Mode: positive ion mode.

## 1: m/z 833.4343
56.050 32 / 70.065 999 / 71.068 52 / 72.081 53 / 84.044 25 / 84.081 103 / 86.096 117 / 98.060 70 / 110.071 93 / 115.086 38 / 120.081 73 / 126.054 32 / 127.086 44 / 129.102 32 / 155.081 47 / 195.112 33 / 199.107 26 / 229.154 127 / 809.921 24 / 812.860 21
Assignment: Small ions: 120.081 C8H10N+, 86.096 C5H12N+, 84.081 C5H10N+, 72.081 C4H10N+, 70.065 C4H8N+. Commonly read as 70.065 (proline immonium), though other structures fit. Formula: undetermined. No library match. RT = 4.9 min

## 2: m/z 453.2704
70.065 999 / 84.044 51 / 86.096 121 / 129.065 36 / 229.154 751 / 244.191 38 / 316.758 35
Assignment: Ion C22H37N4O6+, likely [M+H]+ of C22H36N4O6; structure open. RT = 4.8 min.
Peaks:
  m/z 229.154 C11H21N2O3+
  m/z 86.096 C5H12N+
  m/z 84.044 C4H6NO+
  m/z 70.065 C4H8N+

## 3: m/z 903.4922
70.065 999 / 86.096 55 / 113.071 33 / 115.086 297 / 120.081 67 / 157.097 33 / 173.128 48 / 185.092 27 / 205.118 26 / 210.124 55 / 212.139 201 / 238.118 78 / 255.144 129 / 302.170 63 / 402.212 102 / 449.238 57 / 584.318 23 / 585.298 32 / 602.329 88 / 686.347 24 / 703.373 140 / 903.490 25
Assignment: Tentative composition C42H67N10O12+. RT = 4.5 min.
Peaks:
  m/z 903.490 C42H67N10O12+ (precursor)
  m/z 238.118 C11H16N3O3+
  m/z 212.139 C10H18N3O2+
  m/z 210.124 C10H16N3O2+
  m/z 173.128 C8H17N2O2+
  m/z 120.081 C8H10N+
  m/z 115.086 C5H11N2O+
  m/z 86.096 C5H12N+
  m/z 70.065 C4H8N+

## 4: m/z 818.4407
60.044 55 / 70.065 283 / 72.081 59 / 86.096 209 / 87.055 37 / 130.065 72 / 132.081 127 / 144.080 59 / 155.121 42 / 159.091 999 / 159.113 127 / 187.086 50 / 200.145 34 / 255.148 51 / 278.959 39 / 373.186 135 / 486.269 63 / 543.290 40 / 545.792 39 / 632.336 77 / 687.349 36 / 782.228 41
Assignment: Small ions: 159.091 C10H11N2+, 144.080 C10H10N+, 132.081 C9H10N+, 130.065 C9H8N+, 86.096 C5H12N+, 72.081 C4H10N+, 70.065 C4H8N+, 60.044 C2H6NO+. Commonly read as 159.091 (tryptophan immonium), 86.096 (leucine or isoleucine immonium), 70.065 (proline immonium), though other structures fit. Formula: undetermined. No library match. RT = 4.5 min

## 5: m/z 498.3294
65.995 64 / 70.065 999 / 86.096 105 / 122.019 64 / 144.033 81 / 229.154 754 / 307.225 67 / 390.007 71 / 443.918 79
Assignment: Tentatively CCC(C)C(N)C(=O)NC(C(=O)N1CCCC1C(=O)NC(C(=O)NC(C)C(=O)O)C(C)C)C(C)C or a related isomer (C24H43N5O6, [M+H]+). RT = 4.9 min.
Peaks:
  m/z 229.154 C11H21N2O3+
  m/z 86.096 C5H12N+
  m/z 70.065 C4H8N+

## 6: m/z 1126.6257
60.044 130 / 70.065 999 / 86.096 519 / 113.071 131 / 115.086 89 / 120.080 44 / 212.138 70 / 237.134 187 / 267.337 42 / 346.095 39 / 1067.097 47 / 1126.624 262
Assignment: Small ions: 115.086 C5H11N2O+, 113.071 C5H9N2O+, 86.096 C5H12N+, 70.065 C4H8N+, 60.044 C2H6NO+. Commonly read as 86.096 (leucine or isoleucine immonium), 70.065 (proline immonium), though other structures fit. Formula: undetermined. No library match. RT = 4.9 min

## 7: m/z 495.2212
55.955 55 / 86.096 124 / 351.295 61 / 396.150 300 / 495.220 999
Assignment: Ion C24H32N4NaO6+, likely [M+Na]+ of C24H32N4O6; structure open. Another ion of the same compound would help confirm this. RT = 4.7 min.
Peaks:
  m/z 495.220 C24H32N4NaO6+ (precursor)
  m/z 396.150 C19H23N3NaO5+ (C5H9NO lost)
  m/z 86.096 C5H12N+

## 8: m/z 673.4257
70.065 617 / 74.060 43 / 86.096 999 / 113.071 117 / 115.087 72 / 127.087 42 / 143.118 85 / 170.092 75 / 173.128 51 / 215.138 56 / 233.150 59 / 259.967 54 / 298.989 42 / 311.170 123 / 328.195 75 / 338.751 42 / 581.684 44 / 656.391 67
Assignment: Ion C30H57N8O9+, likely [M+H]+ of C30H56N8O9; structure open. RT = 4.6 min.
Peaks:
  m/z 173.128 C8H17N2O2+
  m/z 170.092 C7H12N3O2+
  m/z 143.118 C7H15N2O+
  m/z 127.087 C6H11N2O+
  m/z 115.087 C5H11N2O+
  m/z 113.071 C5H9N2O+
  m/z 86.096 C5H12N+
  m/z 74.060 C3H8NO+
  m/z 70.065 C4H8N+

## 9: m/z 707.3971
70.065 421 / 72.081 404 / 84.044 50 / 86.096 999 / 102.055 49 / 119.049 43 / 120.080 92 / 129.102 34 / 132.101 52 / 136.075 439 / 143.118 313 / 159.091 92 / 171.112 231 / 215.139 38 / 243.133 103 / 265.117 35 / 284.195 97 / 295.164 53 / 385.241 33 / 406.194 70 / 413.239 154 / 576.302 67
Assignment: Small ions: 159.091 C10H11N2+, 120.080 C8H10N+, 86.096 C5H12N+, 84.044 C4H6NO+, 72.081 C4H10N+, 70.065 C4H8N+. Commonly read as 86.096 (leucine or isoleucine immonium), 70.065 (proline immonium), though other structures fit. Formula: undetermined. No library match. RT = 4.5 min

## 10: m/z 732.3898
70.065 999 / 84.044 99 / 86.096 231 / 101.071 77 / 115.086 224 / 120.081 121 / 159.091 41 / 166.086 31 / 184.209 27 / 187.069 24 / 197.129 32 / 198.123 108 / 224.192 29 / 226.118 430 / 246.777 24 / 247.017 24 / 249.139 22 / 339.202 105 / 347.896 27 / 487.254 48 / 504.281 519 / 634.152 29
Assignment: Small ions: 120.081 C8H10N+, 115.086 C5H11N2O+, 101.071 C4H9N2O+, 86.096 C5H12N+, 84.044 C4H6NO+, 70.065 C4H8N+. Commonly read as 86.096 (leucine or isoleucine immonium), 70.065 (proline immonium), though other structures fit. Formula: undetermined. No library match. RT = 4.8 min

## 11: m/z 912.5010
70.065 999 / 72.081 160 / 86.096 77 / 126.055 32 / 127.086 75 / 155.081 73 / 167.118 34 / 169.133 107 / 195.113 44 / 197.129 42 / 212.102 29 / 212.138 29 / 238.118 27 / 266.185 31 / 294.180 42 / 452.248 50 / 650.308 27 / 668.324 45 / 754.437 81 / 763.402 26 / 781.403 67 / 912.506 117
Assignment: Ion C41H70N9O14+, likely [M+H]+ of C41H69N9O14; structure open. Class: Polypeptides. RT = 4.5 min.
Peaks:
  m/z 912.506 C41H70N9O14+ (precursor)
  m/z 781.403 C35H57N8O12+ (C6H13NO2 lost)
  m/z 294.180 C15H24N3O3+
  m/z 197.129 C10H17N2O2+
  m/z 195.113 C10H15N2O2+
  m/z 169.133 C9H17N2O+
  m/z 155.081 C7H11N2O2+
  m/z 127.086 C6H11N2O+
  m/z 86.096 C5H12N+
  m/z 72.081 C4H10N+
  m/z 70.065 C4H8N+

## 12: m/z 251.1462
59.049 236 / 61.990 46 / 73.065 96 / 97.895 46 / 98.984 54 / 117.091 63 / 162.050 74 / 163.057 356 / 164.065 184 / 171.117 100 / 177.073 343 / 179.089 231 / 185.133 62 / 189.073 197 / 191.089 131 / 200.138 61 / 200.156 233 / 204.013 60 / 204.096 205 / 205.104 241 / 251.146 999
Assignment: Tentative composition C15H23OS+. RT = 6.5 min.
Peaks:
  m/z 251.146 C15H23OS+ (precursor)
  m/z 205.104 C13H17S+ (C2H6O lost)
  m/z 204.096 C13H16S+•
  m/z 200.156 C15H20+•
  m/z 191.089 C12H15S+ (C3H8O lost)
  m/z 189.073 C12H13S+ (C3H10O lost)
  m/z 185.133 C14H17+ (CH6OS lost)
  m/z 179.089 C11H15S+ (C4H8O lost)
  m/z 177.073 C11H13S+ (C4H10O lost)
  m/z 171.117 C13H15+ (C2H8OS lost)
  m/z 164.065 C10H12S+•
  m/z 163.057 C10H11S+ (C5H12O lost)
  m/z 162.050 C10H10S+•
  m/z 73.065 C4H9O+ (C11H14S lost)
  m/z 59.049 C3H7O+ (C12H16S lost)

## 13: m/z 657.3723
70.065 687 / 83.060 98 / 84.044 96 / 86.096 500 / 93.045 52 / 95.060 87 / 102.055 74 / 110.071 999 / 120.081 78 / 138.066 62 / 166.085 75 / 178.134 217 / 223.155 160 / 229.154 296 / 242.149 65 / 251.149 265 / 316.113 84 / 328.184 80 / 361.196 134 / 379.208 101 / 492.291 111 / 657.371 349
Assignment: Small ions: 138.066 C6H8N3O+, 120.081 C8H10N+, 102.055 C4H8NO2+, 95.060 C5H7N2+, 93.045 C5H5N2+, 86.096 C5H12N+, 84.044 C4H6NO+, 83.060 C4H7N2+, 70.065 C4H8N+. Commonly read as 86.096 (leucine or isoleucine immonium), 70.065 (proline immonium), though other structures fit. Formula: undetermined. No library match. RT = 4.3 min

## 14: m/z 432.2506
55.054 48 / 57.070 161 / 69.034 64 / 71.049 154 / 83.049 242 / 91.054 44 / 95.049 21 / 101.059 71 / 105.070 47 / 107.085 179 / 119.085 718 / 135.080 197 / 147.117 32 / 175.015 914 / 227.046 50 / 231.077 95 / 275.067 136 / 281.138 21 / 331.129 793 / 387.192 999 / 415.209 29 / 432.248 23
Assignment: Neutral losses: C2H7N to 387.192. Small ions: 119.085 C9H11+, 107.085 C8H11+, 69.034 C4H5O+, 57.070 C4H9+. Candidate ion formulas, none certain: C21H39NO6P+ (100% of fragment height). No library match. RT = 6.6 min

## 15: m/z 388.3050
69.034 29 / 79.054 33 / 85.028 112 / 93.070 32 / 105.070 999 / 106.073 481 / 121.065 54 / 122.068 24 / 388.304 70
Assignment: Small ions: 105.070 C8H9+, 85.028 C4H5O2+. Formula: undetermined. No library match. RT = 6.2 min

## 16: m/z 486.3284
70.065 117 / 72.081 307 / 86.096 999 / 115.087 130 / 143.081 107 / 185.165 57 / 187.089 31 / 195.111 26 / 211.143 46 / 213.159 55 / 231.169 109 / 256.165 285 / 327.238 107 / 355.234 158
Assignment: Tentative composition C23H44N5O6+. RT = 4.4 min.
Peaks:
  m/z 355.234 C17H31N4O4+ (C6H13NO2 lost)
  m/z 327.238 C16H31N4O3+ (C7H13NO3 lost)
  m/z 256.165 C12H22N3O3+
  m/z 231.169 C11H23N2O3+
  m/z 213.159 C11H21N2O2+
  m/z 211.143 C11H19N2O2+
  m/z 185.165 C10H21N2O+
  m/z 143.081 C6H11N2O2+
  m/z 115.087 C5H11N2O+
  m/z 86.096 C5H12N+
  m/z 72.081 C4H10N+
  m/z 70.065 C4H8N+
Possible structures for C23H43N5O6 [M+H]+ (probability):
  CCC(C)C(N)C(=O)NC(C)C(=O)NC(C)C(=O)NC(C(=O)NC(CC(C)C)C(=O)O)C(C)C: 10%
  CCC(C)C(N)C(=O)NC(C)C(=O)NC(C)C(=O)NC(CC(C)C)C(=O)NC(C(=O)O)C(C)C: 7%
  none of these: 83%

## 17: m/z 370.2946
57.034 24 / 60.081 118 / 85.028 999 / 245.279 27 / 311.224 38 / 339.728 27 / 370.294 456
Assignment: Ion C21H40NO4+, likely [M]+ of C21H40NO4; structure open. Class: Fatty Acyls. RT = 6.4 min.
Peaks:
  m/z 370.294 C21H40NO4+ (precursor)
  m/z 85.028 C4H5O2+
  m/z 60.081 C3H10N+

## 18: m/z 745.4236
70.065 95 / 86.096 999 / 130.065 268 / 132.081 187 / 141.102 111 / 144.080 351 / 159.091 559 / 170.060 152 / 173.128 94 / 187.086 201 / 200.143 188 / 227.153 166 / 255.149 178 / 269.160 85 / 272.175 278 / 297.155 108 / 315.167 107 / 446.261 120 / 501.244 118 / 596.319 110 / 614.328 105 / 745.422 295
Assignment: Tentative composition C36H57N8O9+. RT = 4.7 min.
Peaks:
  m/z 745.422 C36H57N8O9+ (precursor)
  m/z 501.244 C24H33N6O6+
  m/z 446.261 C19H36N5O7+
  m/z 272.175 C16H22N3O+
  m/z 255.149 C16H19N2O+
  m/z 227.153 C15H19N2+
  m/z 200.143 C14H18N+
  m/z 187.086 C11H11N2O+
  m/z 173.128 C8H17N2O2+
  m/z 170.060 C11H8NO+
  m/z 159.091 C10H11N2+
  m/z 144.080 C10H10N+
  m/z 141.102 C7H13N2O+
  m/z 132.081 C9H10N+
  m/z 130.065 C9H8N+
  m/z 86.096 C5H12N+
  m/z 70.065 C4H8N+

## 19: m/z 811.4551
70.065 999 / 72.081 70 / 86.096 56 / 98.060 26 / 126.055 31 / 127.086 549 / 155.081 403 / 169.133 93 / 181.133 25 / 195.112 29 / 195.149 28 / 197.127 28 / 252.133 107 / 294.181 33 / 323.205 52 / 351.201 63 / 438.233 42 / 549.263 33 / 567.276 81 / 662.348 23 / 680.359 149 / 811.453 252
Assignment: Tentative composition C37H63N8O12+. RT = 4.5 min.
Peaks:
  m/z 811.453 C37H63N8O12+ (precursor)
  m/z 323.205 C15H31O7+
  m/z 252.133 C12H18N3O3+
  m/z 169.133 C9H17N2O+
  m/z 155.081 C7H11N2O2+
  m/z 127.086 C6H11N2O+
  m/z 86.096 C5H12N+
  m/z 72.081 C4H10N+
  m/z 70.065 C4H8N+

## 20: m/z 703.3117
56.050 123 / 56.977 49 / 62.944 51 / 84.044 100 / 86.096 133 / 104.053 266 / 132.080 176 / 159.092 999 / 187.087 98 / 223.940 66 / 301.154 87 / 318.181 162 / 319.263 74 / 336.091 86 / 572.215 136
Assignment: Ion C33H47N6O9S+, likely [M+H]+ of C33H46N6O9S; structure open. RT = 5.2 min.
Peaks:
  m/z 572.215 C27H34N5O7S+ (C6H13NO2 lost)
  m/z 318.181 C17H24N3O3+
  m/z 187.087 C11H11N2O+
  m/z 159.092 C10H11N2+
  m/z 132.080 C9H10N+
  m/z 104.053 C4H10NS+
  m/z 86.096 C5H12N+
  m/z 84.044 C4H6NO+
  m/z 56.050 C3H6N+

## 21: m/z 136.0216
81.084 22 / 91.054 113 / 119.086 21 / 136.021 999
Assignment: Tentative composition C7H6NS+. RT = 5.0 min

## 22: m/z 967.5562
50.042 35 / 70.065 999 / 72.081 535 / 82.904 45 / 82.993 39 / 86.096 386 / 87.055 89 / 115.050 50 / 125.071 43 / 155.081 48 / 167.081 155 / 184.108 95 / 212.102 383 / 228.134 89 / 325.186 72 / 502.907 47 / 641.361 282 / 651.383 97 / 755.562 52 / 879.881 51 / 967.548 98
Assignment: Tentative composition C43H75N12O13+. RT = 4.5 min.
Peaks:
  m/z 967.548 C43H75N12O13+ (precursor)
  m/z 228.134 C10H18N3O3+
  m/z 212.102 C9H14N3O3+
  m/z 184.108 C8H14N3O2+
  m/z 167.081 C8H11N2O2+
  m/z 155.081 C7H11N2O2+
  m/z 125.071 C6H9N2O+
  m/z 115.050 C4H7N2O2+
  m/z 87.055 C3H7N2O+
  m/z 86.096 C5H12N+
  m/z 72.081 C4H10N+
  m/z 70.065 C4H8N+

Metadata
Organism or sample type: Homo sapiens
Instrument: Q Exactive
Clinical group: cystic fibrosis
Treatment: before Trikafta
Title: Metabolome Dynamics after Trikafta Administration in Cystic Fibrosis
